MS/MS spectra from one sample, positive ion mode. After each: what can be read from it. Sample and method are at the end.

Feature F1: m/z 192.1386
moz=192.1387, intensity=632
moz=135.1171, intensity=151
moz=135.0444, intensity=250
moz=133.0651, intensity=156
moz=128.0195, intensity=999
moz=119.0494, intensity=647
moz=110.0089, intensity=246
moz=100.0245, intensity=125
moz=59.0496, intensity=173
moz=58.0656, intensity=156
Tentative composition C12H18NO+. May be an in-source fragment. Eluted at 201 s.

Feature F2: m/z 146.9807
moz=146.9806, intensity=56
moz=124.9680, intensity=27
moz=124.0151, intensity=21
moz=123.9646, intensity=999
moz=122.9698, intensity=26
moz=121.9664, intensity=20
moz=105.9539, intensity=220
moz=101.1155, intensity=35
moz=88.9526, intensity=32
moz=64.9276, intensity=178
Likely inorganic or metal-containing ion. Eluted at 202 s.

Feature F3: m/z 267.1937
moz=267.1934, intensity=999, ion=C14H28NaO3+ (precursor)
moz=237.1962, intensity=107
moz=135.1171, intensity=82, ion=C10H15+
moz=123.0806, intensity=136, ion=C8H11O+
moz=121.1015, intensity=129, ion=C9H13+
moz=109.1013, intensity=109, ion=C8H13+
moz=107.0856, intensity=106, ion=C8H11+
moz=97.0649, intensity=85, ion=C6H9O+
moz=95.0856, intensity=98, ion=C7H11+
moz=81.0701, intensity=90, ion=C6H9+
Tentative composition C14H28NaO3+. Another ion of the same compound would help confirm this. Eluted at 203 s.

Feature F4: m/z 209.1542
moz=209.1539, intensity=999, ion=C13H21O2+ (precursor)
moz=167.1544, intensity=100
moz=149.1327, intensity=89, ion=C11H17+ loss of C2H4O2
moz=139.1234, intensity=158
moz=121.1014, intensity=76, ion=C9H13+ loss of C4H8O2
moz=95.0856, intensity=110, ion=C7H11+
moz=93.0700, intensity=71, ion=C7H9+
moz=84.9599, intensity=148
moz=81.0700, intensity=81, ion=C6H9+
moz=80.9480, intensity=71
Ion C13H21O2+, likely [M+H]+ of C13H20O2; structure open. Eluted at 204 s.

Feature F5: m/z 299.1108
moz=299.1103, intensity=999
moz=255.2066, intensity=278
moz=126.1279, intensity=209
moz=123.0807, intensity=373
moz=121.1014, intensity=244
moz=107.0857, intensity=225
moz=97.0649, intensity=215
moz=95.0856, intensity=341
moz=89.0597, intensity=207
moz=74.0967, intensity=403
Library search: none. No formula scored well. By mass alone: 123.0807 C8H11O+, 121.1014 C9H13+, 107.0857 C8H11+, 97.0649 C6H9O+, 95.0856 C7H11+, 89.0597 C4H9O2+, 74.0967 C4H12N+. Possible markers: 89.0597 (polyethylene glycol unit). Eluted at 205 s.

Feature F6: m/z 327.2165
moz=327.2139, intensity=277, ion=C18H31O5+ (precursor)
moz=292.1993, intensity=257
moz=291.1958, intensity=999, ion=C18H27O3+ loss of 2 H2O
moz=273.1853, intensity=240, ion=C18H25O2+ loss of 3 H2O
moz=149.0964, intensity=350, ion=C10H13O+
moz=123.0807, intensity=557, ion=C8H11O+
moz=99.0805, intensity=255, ion=C6H11O+
moz=97.0649, intensity=373, ion=C6H9O+
moz=95.0856, intensity=273, ion=C7H11+
moz=74.0968, intensity=710
Ion C18H31O5+, likely [M+H]+ of C18H30O5; structure open. Eluted at 205 s.

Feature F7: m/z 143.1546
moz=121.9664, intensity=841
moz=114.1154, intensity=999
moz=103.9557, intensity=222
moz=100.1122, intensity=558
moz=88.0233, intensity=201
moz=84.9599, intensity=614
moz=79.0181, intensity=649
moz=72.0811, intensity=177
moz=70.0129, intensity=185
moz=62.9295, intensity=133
Ion C8H19N2+, likely [M+H]+ of C8H18N2; structure open. Much of the strong signal is not assigned to this ion. Eluted at 207 s.

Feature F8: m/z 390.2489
moz=291.1957, intensity=301, ion=C18H27O3+ loss of CH9NO4
moz=167.0342, intensity=77, ion=C8H7O4+
moz=149.0236, intensity=999, ion=C8H5O3+
moz=123.0807, intensity=137, ion=C8H11O+
moz=113.0599, intensity=104, ion=C6H9O2+
moz=111.0806, intensity=76, ion=C7H11O+
moz=97.0649, intensity=135, ion=C6H9O+
moz=74.0967, intensity=108
moz=71.0859, intensity=138, ion=C5H11+
moz=57.0704, intensity=105, ion=C4H9+
Tentative composition C19H36NO7+. Eluted at 207 s.

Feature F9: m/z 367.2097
moz=367.2091, intensity=999, ion=C18H32NaO6+ (precursor)
moz=195.1232, intensity=933, ion=C8H19O5+
moz=183.1383, intensity=387, ion=C11H19O2+
moz=133.0861, intensity=440, ion=C6H13O3+
moz=123.0807, intensity=415, ion=C8H11O+
moz=101.0599, intensity=790, ion=C5H9O2+
moz=99.0806, intensity=824, ion=C6H11O+
moz=89.0598, intensity=570, ion=C4H9O2+
moz=85.0650, intensity=422, ion=C5H9O+
moz=59.0496, intensity=955, ion=C3H7O+
Ion C18H32NaO6+, likely [M+Na]+ of C18H32O6; structure open. Eluted at 208 s.

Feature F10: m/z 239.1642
moz=239.1635, intensity=329, ion=C14H23O3+ (precursor)
moz=163.0754, intensity=518
moz=135.1172, intensity=352, ion=C10H15+
moz=123.0807, intensity=999, ion=C8H11O+
moz=121.1015, intensity=436, ion=C9H13+
moz=105.0337, intensity=639, ion=C7H5O+
moz=95.0857, intensity=421, ion=C7H11+
moz=93.0700, intensity=363, ion=C7H9+
moz=81.0701, intensity=327, ion=C6H9+
moz=59.0497, intensity=424, ion=C3H7O+
Tentative composition C14H23O3+. Eluted at 210 s.
Ranked candidates for C14H22O3 [M+H]+: 2-[(3S,4R)-4-methyl-2-oxo-3-(3-oxobutyl)cyclohexyl]propanal, CC(=O)CCC1C(=O)C(C(C)C=O)CCC1C, p=0.10 | 2,6-dimethyl-2,6-bis(2-oxopropyl)cyclohexan-1-one, CC(=O)CC1(C)CCCC(C)(CC(C)=O)C1=O, p=0.06 | other, p=0.84

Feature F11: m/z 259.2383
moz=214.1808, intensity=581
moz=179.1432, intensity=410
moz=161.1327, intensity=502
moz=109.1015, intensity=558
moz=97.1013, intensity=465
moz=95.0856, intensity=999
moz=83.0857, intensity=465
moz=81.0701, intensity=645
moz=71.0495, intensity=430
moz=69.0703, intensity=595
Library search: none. Tentative formulas, best first: C14H31N2O2+ (score 0.31, explains 82%). Losses from the precursor: C2H7N to 214.1808. By mass alone: 109.1015 C8H13+, 97.1013 C7H13+, 95.0856 C7H11+, 83.0857 C6H11+, 81.0701 C6H9+, 71.0495 C4H7O+, 69.0703 C5H9+. Eluted at 210 s.

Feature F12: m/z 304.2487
moz=245.0961, intensity=484
moz=199.1699, intensity=418, ion=C12H23O2+
moz=113.0598, intensity=633, ion=C6H9O2+
moz=111.0808, intensity=355, ion=C7H11O+
moz=99.0805, intensity=335, ion=C6H11O+
moz=95.0856, intensity=617, ion=C7H11+
moz=90.9767, intensity=694
moz=81.0701, intensity=552, ion=C6H9+
moz=74.0968, intensity=999
moz=69.0702, intensity=434, ion=C5H9+
Tentative composition C16H34NO4+. Eluted at 211 s.

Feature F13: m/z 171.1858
moz=171.1857, intensity=90, ion=C10H23N2+ (precursor)
moz=150.0144, intensity=63
moz=142.1468, intensity=477
moz=128.1437, intensity=54, ion=C8H18N+ loss of C2H5N
moz=113.1075, intensity=148, ion=C6H13N2+ loss of C4H10
moz=101.1155, intensity=64
moz=100.1122, intensity=999, ion=C6H14N+ loss of C4H9N
moz=88.9527, intensity=69
moz=86.0966, intensity=76, ion=C5H12N+ loss of C5H11N
moz=72.0811, intensity=107, ion=C4H10N+ loss of C6H13N
Ion C10H23N2+, likely [M+H]+ of C10H22N2; structure open. Eluted at 211 s.
Ranked candidates for C10H22N2 [M+H]+: N,N,N',N'-tetraethylethene-1,2-diamine, CCN(C=CN(CC)CC)CC, p=0.17 | other, p=0.83

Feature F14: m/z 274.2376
moz=274.2386, intensity=200, ion=C15H32NO3+ (precursor)
moz=256.2634, intensity=175
moz=239.1644, intensity=183
moz=213.1965, intensity=344
moz=212.1648, intensity=999, ion=C12H22NO2+ loss of C3H10O
moz=123.1171, intensity=282, ion=C9H15+
moz=121.1015, intensity=265, ion=C9H13+
moz=95.0856, intensity=259, ion=C7H11+
moz=83.0857, intensity=202, ion=C6H11+
moz=81.0701, intensity=285, ion=C6H9+
Tentative composition C15H32NO3+. Eluted at 212 s.

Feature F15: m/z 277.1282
moz=171.1381, intensity=332, ion=C10H19O2+
moz=158.0530, intensity=94
moz=157.0497, intensity=999, ion=C7H9O4+
moz=133.0498, intensity=167, ion=C5H9O4+
moz=129.0186, intensity=109, ion=C5H5O4+
moz=123.0807, intensity=121, ion=C8H11O+
moz=105.0184, intensity=71, ion=C3H5O4+
moz=95.0855, intensity=62, ion=C7H11+
moz=83.0857, intensity=82, ion=C6H11+
moz=80.9481, intensity=65
[M+H]+ of C12H20O7, probably Triethyl citrate, CCOC(=O)CC(O)(CC(=O)OCC)C(=O)OCC. Eluted at 213 s.
Ranked candidates for C12H20O7 [M+H]+: Triethyl citrate, CCOC(=O)CC(O)(CC(=O)OCC)C(=O)OCC, p=0.72 | CCOC(=O)C1OC(C)(OCC)OC1C(=O)OCC, p=0.05 | 2,5-diethoxy-3-ethoxycarbonyl-5-oxopentanoic acid, CCOC(=O)CC(C(=O)OCC)C(OCC)C(=O)O, p=0.03 | triethyl 1-hydroxypropane-1,2,3-tricarboxylate, CCOC(=O)CC(C(=O)OCC)C(O)C(=O)OCC, p=0.03 | other, p=0.17

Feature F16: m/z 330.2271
moz=277.2162, intensity=400
moz=267.1954, intensity=297, ion=C16H27O3+ loss of CH5NO2
moz=123.0807, intensity=445, ion=C8H11O+
moz=121.1014, intensity=492, ion=C9H13+
moz=118.0864, intensity=355, ion=C5H12NO2+
moz=109.1014, intensity=339, ion=C8H13+
moz=97.0649, intensity=432, ion=C6H9O+
moz=95.0856, intensity=639, ion=C7H11+
moz=81.0700, intensity=322, ion=C6H9+
moz=74.0967, intensity=999, ion=C4H12N+
Tentative composition C17H32NO5+. Eluted at 214 s.
Ranked candidates for C17H28O5 [M+NH4]+: Dihydrobotrydial, CC(=O)OC1CC(C)C2C(O)OCC3(C)CC(C)(C)C1C23O, p=0.14 | other, p=0.86

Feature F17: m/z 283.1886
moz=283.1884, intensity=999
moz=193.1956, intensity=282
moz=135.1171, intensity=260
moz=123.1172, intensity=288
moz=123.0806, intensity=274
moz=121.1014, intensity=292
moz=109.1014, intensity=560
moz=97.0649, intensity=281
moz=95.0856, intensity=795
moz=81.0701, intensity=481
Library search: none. No formula scored well. By mass alone: 97.0649 C6H9O+, 95.0856 C7H11+, 81.0701 C6H9+. Eluted at 215 s.

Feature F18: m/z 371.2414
moz=371.2410, intensity=999, ion=C18H36NaO6+ (precursor)
moz=137.0965, intensity=67, ion=C9H13O+
moz=133.0864, intensity=69, ion=C6H13O3+
moz=123.0807, intensity=163, ion=C8H11O+
moz=109.0650, intensity=66, ion=C7H9O+
moz=97.0649, intensity=88, ion=C6H9O+
moz=95.0856, intensity=82, ion=C7H11+
moz=90.9767, intensity=111
moz=89.0598, intensity=159, ion=C4H9O2+
moz=74.0967, intensity=308
Ion C18H36NaO6+, likely [M+Na]+ of C18H36O6; structure open. Another ion of the same compound would help confirm this. Eluted at 216 s.

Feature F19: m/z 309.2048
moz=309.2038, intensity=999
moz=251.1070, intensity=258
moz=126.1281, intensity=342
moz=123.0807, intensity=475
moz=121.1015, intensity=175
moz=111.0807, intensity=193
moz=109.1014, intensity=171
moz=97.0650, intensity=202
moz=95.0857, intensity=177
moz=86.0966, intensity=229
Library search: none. No formula scored well. By mass alone: 126.1281 C8H16N+, 123.0807 C8H11O+, 121.1015 C9H13+, 111.0807 C7H11O+, 109.1014 C8H13+, 97.0650 C6H9O+, 95.0857 C7H11+, 86.0966 C5H12N+. Possible markers: 86.0966 (leucine or isoleucine immonium). Eluted at 217 s.

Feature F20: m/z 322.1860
moz=199.1697, intensity=999, ion=C12H23O2+
moz=157.0495, intensity=427, ion=C7H9O4+
moz=151.0966, intensity=218, ion=C6H15O4+
moz=123.0806, intensity=208, ion=C8H11O+
moz=111.0807, intensity=217, ion=C7H11O+
moz=97.0649, intensity=187, ion=C6H9O+
moz=95.0855, intensity=236, ion=C7H11+
moz=89.0597, intensity=271, ion=C4H9O2+
moz=85.0650, intensity=174, ion=C5H9O+
moz=81.0701, intensity=193, ion=C6H9+
Ion C14H28NO7+, likely [M+NH4]+ of C14H24O7; structure open. Eluted at 217 s.

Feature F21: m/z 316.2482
moz=298.2742, intensity=134
moz=121.1014, intensity=144, ion=C9H13+
moz=109.1014, intensity=170, ion=C8H13+
moz=107.0857, intensity=136, ion=C8H11+
moz=97.0649, intensity=143, ion=C6H9O+
moz=95.0856, intensity=192, ion=C7H11+
moz=85.0649, intensity=175, ion=C5H9O+
moz=81.0700, intensity=187, ion=C6H9+
moz=74.0967, intensity=999
moz=71.0495, intensity=183, ion=C4H7O+
Tentative composition C17H34NO4+. Eluted at 220 s.

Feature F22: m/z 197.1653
moz=197.1654, intensity=999, ion=C11H21N2O+ (precursor)
moz=170.1781, intensity=161
moz=158.1542, intensity=357, ion=C9H20NO+ loss of C2HN
moz=154.1593, intensity=305, ion=C10H20N+ loss of HNCO
moz=153.1388, intensity=196, ion=C9H17N2+ loss of C2H4O
moz=137.1328, intensity=283, ion=C10H17+ loss of CH4N2O
moz=113.0712, intensity=143, ion=C5H9N2O+ loss of C6H12
moz=109.1013, intensity=151, ion=C8H13+ loss of C3H8N2O
moz=95.0856, intensity=341, ion=C7H11+
moz=81.0701, intensity=255, ion=C6H9+
Tentative composition C11H21N2O+. This scan alone may not settle the call. Eluted at 220 s.

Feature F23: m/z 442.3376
moz=233.1750, intensity=33
moz=175.1333, intensity=104, ion=C9H19O3+
moz=169.1226, intensity=24
moz=133.0862, intensity=23
moz=117.0913, intensity=327, ion=C6H13O2+
moz=115.0757, intensity=49, ion=C6H11O2+
moz=89.0599, intensity=35
moz=60.0530, intensity=34
moz=59.0496, intensity=999, ion=C3H7O+
moz=57.0340, intensity=72, ion=C3H5O+
[M+NH4]+ of C21H44O8, probably PPG (7), CC(O)COC(C)COC(C)COC(C)COC(C)COC(C)COC(C)CO. Eluted at 221 s.
Ranked candidates for C21H44O8 [M+NH4]+: PPG (7), CC(O)COC(C)COC(C)COC(C)COC(C)COC(C)COC(C)CO, p=0.85 | CC(O)COCC(C)OCC(C)OCC(C)OCC(C)OCC(C)OCC(C)O, p=0.03 | other, p=0.12

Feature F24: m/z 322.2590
moz=300.1483, intensity=199
moz=235.1324, intensity=152
moz=199.1698, intensity=999
moz=155.1434, intensity=181, ion=C10H19O+
moz=151.0966, intensity=220, ion=C6H15O4+
moz=123.0806, intensity=161, ion=C8H11O+
moz=95.0856, intensity=210, ion=C7H11+
moz=89.0599, intensity=250, ion=C4H9O2+
moz=81.0702, intensity=142, ion=C6H9+
moz=74.0967, intensity=144
Ion formula C16H36NO5+; adduct and structure open. Eluted at 222 s.

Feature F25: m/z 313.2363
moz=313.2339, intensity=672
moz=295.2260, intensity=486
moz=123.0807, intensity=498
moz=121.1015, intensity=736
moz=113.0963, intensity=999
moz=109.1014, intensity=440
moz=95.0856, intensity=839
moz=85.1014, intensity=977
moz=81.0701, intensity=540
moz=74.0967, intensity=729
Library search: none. No formula scored well. Losses from the precursor: H2O to 295.2260. By mass alone: 123.0807 C8H11O+, 121.1015 C9H13+, 113.0963 C7H13O+, 109.1014 C8H13+, 95.0856 C7H11+, 85.1014 C6H13+, 81.0701 C6H9+, 74.0967 C4H12N+. Eluted at 222 s.

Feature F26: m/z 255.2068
moz=255.2066, intensity=999, ion=C14H27N2O2+ (precursor)
moz=225.1963, intensity=433, ion=C13H25N2O+ loss of CH2O
moz=195.1384, intensity=236, ion=C12H19O2+ loss of C2H8N2
moz=165.1640, intensity=844, ion=C12H21+ loss of C2H6N2O2
moz=142.1230, intensity=341, ion=C8H16NO+
moz=123.1170, intensity=383, ion=C9H15+
moz=121.1014, intensity=340, ion=C9H13+
moz=109.1014, intensity=619, ion=C8H13+
moz=95.0856, intensity=611, ion=C7H11+
moz=81.0701, intensity=365, ion=C6H9+
Tentative composition C14H27N2O2+. Eluted at 224 s.

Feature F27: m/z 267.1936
moz=267.1935, intensity=999, ion=C14H28NaO3+ (precursor)
moz=133.1015, intensity=52, ion=C10H13+
moz=123.0806, intensity=88, ion=C8H11O+
moz=121.1014, intensity=78, ion=C9H13+
moz=109.1014, intensity=87, ion=C8H13+
moz=107.0857, intensity=55, ion=C8H11+
moz=97.0649, intensity=48, ion=C6H9O+
moz=95.0856, intensity=93, ion=C7H11+
moz=81.0701, intensity=63, ion=C6H9+
moz=59.0496, intensity=54, ion=C3H7O+
Tentative composition C14H28NaO3+. Eluted at 224 s.

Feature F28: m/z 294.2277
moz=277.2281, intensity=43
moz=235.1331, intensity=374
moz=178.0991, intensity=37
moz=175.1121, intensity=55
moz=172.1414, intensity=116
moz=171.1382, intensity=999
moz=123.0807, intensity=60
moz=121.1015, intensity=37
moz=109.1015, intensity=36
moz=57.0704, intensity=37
Ion formula C14H32NO5+; adduct and structure open. Much of the strong signal is not assigned to this ion. Eluted at 225 s.

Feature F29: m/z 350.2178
moz=295.2267, intensity=653
moz=123.0806, intensity=988, ion=C8H11O+
moz=121.1015, intensity=718, ion=C9H13+
moz=111.0807, intensity=697, ion=C7H11O+
moz=101.0598, intensity=619, ion=C5H9O2+
moz=97.0649, intensity=626, ion=C6H9O+
moz=95.0855, intensity=999, ion=C7H11+
moz=90.9768, intensity=684
moz=81.0701, intensity=772, ion=C6H9+
moz=74.0967, intensity=789
Tentative composition C16H32NO7+. Eluted at 225 s.

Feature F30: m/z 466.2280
moz=259.1177, intensity=71, ion=C12H19O6+
moz=239.1491, intensity=46, ion=C10H23O6+
moz=173.0810, intensity=74, ion=C8H13O4+
moz=155.0705, intensity=247, ion=C8H11O3+
moz=123.0807, intensity=41, ion=C8H11O+
moz=99.0442, intensity=42, ion=C5H7O2+
moz=97.0649, intensity=62, ion=C6H9O+
moz=89.0599, intensity=71, ion=C4H9O2+
moz=87.0442, intensity=188, ion=C4H7O2+
moz=69.0338, intensity=999, ion=C4H5O+
Tentatively CC(O)CC(=O)OC(C)CC(=O)OC(C)CC(=O)OC(C)CC(=O)OC(C)CC(=O)O (C20H32O11, [M+NH4]+). Likely class: Carboxylic acids and derivatives. Eluted at 225 s.
Ranked candidates for C20H32O11 [M+NH4]+: CC(O)CC(=O)OC(C)CC(=O)OC(C)CC(=O)OC(C)CC(=O)OC(C)CC(=O)O, p=0.64 | other, p=0.36

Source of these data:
Acquired on: Q Exactive
Run type: blank
Data set: U19 T1000 Serum Untargeted Metabolomics
MassIVE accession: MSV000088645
